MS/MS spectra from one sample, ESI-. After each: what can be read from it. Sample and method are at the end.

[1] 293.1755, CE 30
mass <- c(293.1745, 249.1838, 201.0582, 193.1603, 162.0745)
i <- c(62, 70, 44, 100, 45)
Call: Likely formula C17H26O4 ([M-H]-, ion C17H25O4-). Retention 13.6 min.

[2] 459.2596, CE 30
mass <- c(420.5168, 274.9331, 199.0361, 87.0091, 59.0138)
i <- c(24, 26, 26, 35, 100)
annotation <- c(NA, NA, NA, "C3H3O3-", "C2H3O2-")
Call: Ion formula probably C23H39O9-. This scan alone may not settle the call. Confidence 0.86. The spectrum may be mixed. Retention 13.6 min.

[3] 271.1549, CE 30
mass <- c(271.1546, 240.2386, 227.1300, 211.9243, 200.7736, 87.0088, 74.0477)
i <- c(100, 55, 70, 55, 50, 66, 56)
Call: Ion formula probably C14H23O5-. This scan alone may not settle the call. The spectrum may be mixed. Retention 13.6 min.

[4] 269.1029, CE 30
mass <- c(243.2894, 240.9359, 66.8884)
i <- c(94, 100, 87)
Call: Ion formula probably C13H17O6-. This scan alone may not settle the call. The spectrum may be mixed. Retention 13.6 min.

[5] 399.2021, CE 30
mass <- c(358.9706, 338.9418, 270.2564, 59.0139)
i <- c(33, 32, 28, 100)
annotation <- c(NA, NA, NA, "C2H3O2-")
Call: Ion formula probably C20H31O8-. Confidence 0.75. The spectrum may be mixed. Retention 13.6 min.

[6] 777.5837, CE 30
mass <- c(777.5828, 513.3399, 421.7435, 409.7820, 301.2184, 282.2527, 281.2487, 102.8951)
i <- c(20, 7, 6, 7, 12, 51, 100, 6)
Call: Tentatively the lipid PC O-33:1 (C41H82NO7P, [M+HCOO]-). The selected precursor is its M+1 isotope peak. Confidence 0.69. Retention 13.6 min.

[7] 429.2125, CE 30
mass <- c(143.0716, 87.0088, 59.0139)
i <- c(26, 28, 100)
annotation <- c("C7H11O3-", "C3H3O3-", "C2H3O2-")
Call: Ion formula probably C21H33O9-. Confidence 0.72. The spectrum may be mixed. Retention 13.6 min.

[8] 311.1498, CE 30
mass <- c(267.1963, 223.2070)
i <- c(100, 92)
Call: Ion formula probably C16H23O6-. This ion alone may not settle the call. The spectrum may be mixed. Retention 13.6 min.

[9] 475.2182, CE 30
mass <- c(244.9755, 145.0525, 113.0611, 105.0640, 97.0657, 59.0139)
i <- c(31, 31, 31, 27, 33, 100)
annotation <- c(NA, NA, "C6H9O2-", NA, "C6H9O-", "C2H3O2-")
Call: Ion formula probably C22H35O11-. This ion alone may not settle the call. Confidence 0.75. The spectrum may be mixed. Retention 13.6 min.

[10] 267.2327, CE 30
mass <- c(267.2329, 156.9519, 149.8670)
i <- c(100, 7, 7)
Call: Composition C17H31O2-; not identified further. May be an in-source fragment. Retention 13.6 min.

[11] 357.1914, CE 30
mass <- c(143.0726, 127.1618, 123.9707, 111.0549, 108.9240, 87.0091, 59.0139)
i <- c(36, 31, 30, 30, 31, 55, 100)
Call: Composition C18H29O7-; not identified further. This scan alone may not settle the call. The spectrum may be mixed. Retention 13.6 min.

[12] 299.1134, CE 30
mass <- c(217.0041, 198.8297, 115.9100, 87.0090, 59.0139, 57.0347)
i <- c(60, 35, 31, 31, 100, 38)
annotation <- c(NA, NA, NA, "C3H3O3-", "C2H3O2-", "C3H5O-")
Call: Ion formula probably C14H19O7-. Confidence 0.51. The spectrum may be mixed. Retention 13.6 min.

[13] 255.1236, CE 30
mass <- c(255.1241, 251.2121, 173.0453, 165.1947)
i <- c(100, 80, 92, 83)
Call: Composition C13H19O5-; not identified further. This scan alone may not settle the call. The spectrum may be mixed. Retention 13.6 min.

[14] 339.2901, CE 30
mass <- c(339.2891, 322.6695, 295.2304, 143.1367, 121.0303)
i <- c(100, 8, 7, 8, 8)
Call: Composition C21H39O3-; not identified further. This scan alone may not settle the call. The spectrum may be mixed. Retention 13.6 min.

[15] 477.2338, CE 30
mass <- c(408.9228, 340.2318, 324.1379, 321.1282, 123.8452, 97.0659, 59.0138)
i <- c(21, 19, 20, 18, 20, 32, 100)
annotation <- c(NA, NA, NA, NA, NA, "C6H9O-", "C2H3O2-")
Call: Composition C22H37O11-; not identified further. This scan alone may not settle the call. Confidence 0.94. Retention 13.6 min.

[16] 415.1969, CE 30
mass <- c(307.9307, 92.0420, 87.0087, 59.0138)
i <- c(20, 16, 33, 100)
annotation <- c(NA, NA, "C3H3O3-", "C2H3O2-")
Call: Composition C20H31O9-; not identified further. This scan alone may not settle the call. Confidence 0.94. The spectrum may be mixed. Retention 13.6 min.

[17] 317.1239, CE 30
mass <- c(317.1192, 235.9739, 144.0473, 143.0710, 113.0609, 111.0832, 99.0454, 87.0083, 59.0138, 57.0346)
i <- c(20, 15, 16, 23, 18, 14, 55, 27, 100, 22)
annotation <- c(NA, NA, NA, "C7H11O3-", "C6H9O2-", NA, "C5H7O2-", "C3H3O3-", "C2H3O2-", "C3H5O-")
Call: Composition C14H21O8-; not identified further. This scan alone may not settle the call. Confidence 0.97. The spectrum may be mixed. Retention 13.6 min.

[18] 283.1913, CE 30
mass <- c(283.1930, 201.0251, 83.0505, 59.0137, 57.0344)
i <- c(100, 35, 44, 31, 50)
annotation <- c("C16H27O4- precursor", NA, "C5H7O-", "C2H3O2-", "C3H5O-")
Call: Ion formula probably C16H27O4-. Confidence 0.61. The spectrum may be mixed. Retention 13.6 min.

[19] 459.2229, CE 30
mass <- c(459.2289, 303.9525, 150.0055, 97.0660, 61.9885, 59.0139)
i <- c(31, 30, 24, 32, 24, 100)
annotation <- c("C22H35O10- precursor", NA, NA, "C6H9O-", NA, "C2H3O2-")
Call: Composition C22H35O10-; not identified further. This scan alone may not settle the call. Confidence 0.91. The spectrum may be mixed. Retention 13.6 min.

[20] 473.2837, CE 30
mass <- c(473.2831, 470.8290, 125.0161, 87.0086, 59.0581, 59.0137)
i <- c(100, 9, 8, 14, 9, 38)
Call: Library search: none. No formula scored well. The spectrum may be mixed. Retention 13.6 min.

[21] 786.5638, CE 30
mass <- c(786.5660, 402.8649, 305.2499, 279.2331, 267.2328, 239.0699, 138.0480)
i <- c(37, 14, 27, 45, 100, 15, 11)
annotation <- c("C43H81NO9P- precursor", NA, NA, "C18H31O2-", "C17H31O2-", "C8H16O6P-", NA)
Call: Tentatively the lipid PC O-34:3 (C42H80NO7P, [M+HCOO]-). Confidence 0.63. Retention 13.6 min.

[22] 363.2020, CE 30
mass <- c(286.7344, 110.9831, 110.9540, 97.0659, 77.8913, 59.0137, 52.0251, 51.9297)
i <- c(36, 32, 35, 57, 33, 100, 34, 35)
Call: Ion formula probably C17H31O8-. Some main peaks are unassigned, so the spectrum may be mixed. The spectrum may be mixed. Retention 13.6 min.

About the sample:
Species: Caenorhabditis elegans
Acquired on: Thermo Orbitrap ID-X Tribrid
Method: negative mode lipidomics, C18
Time: day 1 adult
Material: whole worms (day 1 adults)
Medium: NGM plates with OP50, 51 mM NaCl
Genotype: osm-8(dr170) mutant
This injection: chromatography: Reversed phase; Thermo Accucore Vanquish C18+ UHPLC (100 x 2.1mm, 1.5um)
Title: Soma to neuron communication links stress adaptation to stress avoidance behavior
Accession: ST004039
